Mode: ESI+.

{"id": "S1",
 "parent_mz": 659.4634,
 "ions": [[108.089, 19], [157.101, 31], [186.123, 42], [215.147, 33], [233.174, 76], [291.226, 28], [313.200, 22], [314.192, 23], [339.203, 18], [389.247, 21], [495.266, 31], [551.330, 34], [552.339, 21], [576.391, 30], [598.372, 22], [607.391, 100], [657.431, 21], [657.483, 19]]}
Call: Small ions: 157.101 C12H13+. Formula: undetermined. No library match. Observed at 9.0 min.

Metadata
Source: Pseudomonas aeruginosa
Instrument: maXis
Study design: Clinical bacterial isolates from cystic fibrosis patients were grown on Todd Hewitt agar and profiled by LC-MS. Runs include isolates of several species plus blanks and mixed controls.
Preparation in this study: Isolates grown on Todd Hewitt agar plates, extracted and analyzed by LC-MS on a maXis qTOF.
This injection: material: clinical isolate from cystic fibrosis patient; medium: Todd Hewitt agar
Title: CF Strains Todd Hewitt Agar
